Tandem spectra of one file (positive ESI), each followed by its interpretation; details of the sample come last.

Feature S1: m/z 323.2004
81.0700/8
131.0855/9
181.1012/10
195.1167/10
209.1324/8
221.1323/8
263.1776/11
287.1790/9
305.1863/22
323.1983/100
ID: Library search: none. No formula scored well. Mass differences fit 2 H2O to 287.1790. By mass alone: 131.0855 C10H11+, 81.0700 C6H9+. RT 5.9 min.

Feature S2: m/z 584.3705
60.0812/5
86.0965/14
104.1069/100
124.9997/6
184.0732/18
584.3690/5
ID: Tentative composition C31H55NO7P+. RT 6.0 min.
Annotated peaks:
- 584.3690: C31H55NO7P+ precursor
- 184.0732: C5H15NO4P+
- 124.9997: C2H6O4P+
- 104.1069: C5H14NO+
- 86.0965: C5H12N+
- 60.0812: C3H10N+

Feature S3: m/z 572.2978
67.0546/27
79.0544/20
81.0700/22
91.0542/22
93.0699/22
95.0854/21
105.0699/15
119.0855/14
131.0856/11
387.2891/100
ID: Tentatively the lipid LPS 22:5 (C28H46NO9P, [M+H]+). RT 6.0 min.
Annotated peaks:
- 387.2891: C25H39O3+
- 131.0856: C10H11+
- 119.0855: C9H11+
- 105.0699: C8H9+
- 95.0854: C7H11+
- 93.0699: C7H9+
- 91.0542: C7H7+
- 81.0700: C6H9+
- 79.0544: C6H7+
- 67.0546: C5H7+

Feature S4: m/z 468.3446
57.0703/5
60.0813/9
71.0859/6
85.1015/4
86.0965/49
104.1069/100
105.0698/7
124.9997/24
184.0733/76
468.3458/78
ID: Likely the lipid LPC O-15:0 (C23H50NO6P, [M+H]+). RT 5.9 min.
Annotated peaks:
- 468.3458: C23H51NO6P+ precursor
- 184.0733: C5H15NO4P+
- 124.9997: C2H6O4P+
- 105.0698: C8H9+
- 104.1069: C5H14NO+
- 86.0965: C5H12N+
- 85.1015: C6H13+
- 71.0859: C5H11+
- 60.0813: C3H10N+
- 57.0703: C4H9+

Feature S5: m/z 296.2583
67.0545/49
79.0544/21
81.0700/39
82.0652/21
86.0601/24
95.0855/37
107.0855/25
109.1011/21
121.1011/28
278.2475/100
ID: Tentatively the lipid SPB 18:3;O2 (C18H33NO2, [M+H]+). RT 5.6 min.
Annotated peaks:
- 278.2475: C18H32NO+ loss of H2O
- 121.1011: C9H13+
- 109.1011: C8H13+
- 107.0855: C8H11+
- 95.0855: C7H11+
- 86.0601: C4H8NO+
- 82.0652: C5H8N+
- 81.0700: C6H9+
- 79.0544: C6H7+
- 67.0545: C5H7+

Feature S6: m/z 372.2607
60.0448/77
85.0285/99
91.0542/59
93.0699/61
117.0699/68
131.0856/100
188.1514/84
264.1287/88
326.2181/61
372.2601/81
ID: Tentative composition C24H35O3+. The selected precursor is its M+1 isotope peak. RT 6.3 min.

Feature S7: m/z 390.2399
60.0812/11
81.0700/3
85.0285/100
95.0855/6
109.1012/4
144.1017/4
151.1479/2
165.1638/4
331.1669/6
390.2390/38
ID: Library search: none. Candidate ion formulas, none certain: C19H37NO5P+ 0.13. By mass alone: 95.0855 C7H11+, 85.0285 C4H5O2+, 60.0812 C3H10N+. Often a marker: 85.0285 (the acylcarnitine marker); isomers are possible. RT 5.6 min.

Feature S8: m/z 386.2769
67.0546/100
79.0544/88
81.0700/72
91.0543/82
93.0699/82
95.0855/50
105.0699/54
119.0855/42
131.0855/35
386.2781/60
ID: Ion formula C25H37O3+; adduct and structure open. The selected precursor is its M+1 isotope peak. RT 6.0 min.

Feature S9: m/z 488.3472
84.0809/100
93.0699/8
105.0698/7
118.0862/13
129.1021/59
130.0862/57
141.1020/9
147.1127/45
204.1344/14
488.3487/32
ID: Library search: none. Candidate ion formulas, none certain: C28H46N3O4+ 0.14. By mass alone: 147.1127 C6H15N2O2+, 141.1020 C7H13N2O+, 130.0862 C6H12NO2+, 129.1021 C6H13N2O+, 118.0862 C5H12NO2+, 105.0698 C8H9+, 93.0699 C7H9+, 84.0809 C5H10N+. Often a marker: 84.0809 (lysine or pipecolate immonium); isomers are possible. RT 5.6 min.

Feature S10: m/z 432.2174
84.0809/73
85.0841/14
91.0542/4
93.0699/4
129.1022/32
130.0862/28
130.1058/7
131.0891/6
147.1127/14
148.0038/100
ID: Tentatively the lipid FA 20:5 amide of taurine (C22H35NO4S, [M+Na]+). Another ion of the same compound would help confirm this. RT 5.7 min.
Annotated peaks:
- 130.0862: C6H12NO2+
- 93.0699: C7H9+
- 91.0542: C7H7+
- 84.0809: C5H10N+

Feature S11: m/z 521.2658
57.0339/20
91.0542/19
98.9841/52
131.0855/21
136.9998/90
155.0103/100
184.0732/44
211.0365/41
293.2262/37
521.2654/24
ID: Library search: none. No formula scored well. By mass alone: 131.0855 C10H11+, 91.0542 C7H7+, 57.0339 C3H5O+. Often a marker: 91.0542 (benzyl or tropylium); isomers are possible. RT 6.1 min.

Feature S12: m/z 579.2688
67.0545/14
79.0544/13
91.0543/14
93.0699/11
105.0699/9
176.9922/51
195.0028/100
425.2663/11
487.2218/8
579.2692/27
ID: Likely the lipid LPG 22:6 (C28H45O9P, [M+Na]+). RT 6.1 min.
Annotated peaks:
- 579.2692: C28H45NaO9P+ precursor
- 487.2218: C25H37NaO6P+ loss of C3H8O3
- 195.0028: C3H9NaO6P+
- 176.9922: C3H7NaO5P+
- 105.0699: C8H9+
- 93.0699: C7H9+
- 91.0543: C7H7+
- 79.0544: C6H7+
- 67.0545: C5H7+

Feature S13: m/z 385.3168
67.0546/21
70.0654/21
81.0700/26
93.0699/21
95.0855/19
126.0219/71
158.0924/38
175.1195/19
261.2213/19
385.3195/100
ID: Tentative composition C20H41N4O3+. RT 5.7 min.
Annotated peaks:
- 385.3195: C20H41N4O3+ precursor
- 261.2213: C18H29O+
- 175.1195: C6H15N4O2+
- 158.0924: C6H12N3O2+
- 95.0855: C7H11+
- 93.0699: C7H9+
- 81.0700: C6H9+
- 70.0654: C4H8N+
- 67.0546: C5H7+

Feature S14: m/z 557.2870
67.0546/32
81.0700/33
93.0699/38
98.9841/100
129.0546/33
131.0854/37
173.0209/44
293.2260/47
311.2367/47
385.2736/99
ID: Tentative composition C33H42NaO6+. Another ion of the same compound would help confirm this. RT 6.0 min.
Annotated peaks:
- 385.2736: C25H37O3+
- 311.2367: C22H31O+
- 293.2260: C22H29+
- 173.0209: C8H6NaO3+
- 131.0854: C10H11+
- 129.0546: C6H9O3+
- 93.0699: C7H9+
- 81.0700: C6H9+
- 67.0546: C5H7+

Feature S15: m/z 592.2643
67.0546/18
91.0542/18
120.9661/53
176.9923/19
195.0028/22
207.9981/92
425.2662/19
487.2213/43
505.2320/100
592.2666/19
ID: Likely the lipid LPS 22:6 (C28H44NO9P, [M+Na]+). RT 5.9 min.
Annotated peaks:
- 592.2666: C28H44NNaO9P+ precursor
- 505.2320: C25H39NaO7P+ loss of C3H5NO2
- 487.2213: C25H37NaO6P+
- 207.9981: C3H8NNaO6P+
- 195.0028: C3H9NaO6P+
- 176.9923: C3H7NaO5P+
- 91.0542: C7H7+
- 67.0546: C5H7+

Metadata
Source given for the study: environmental samples
Acquired on: Q Exactive
Sample metadata: method: C18 reversed-phase, positive mode, Q Exactive DDA
Project: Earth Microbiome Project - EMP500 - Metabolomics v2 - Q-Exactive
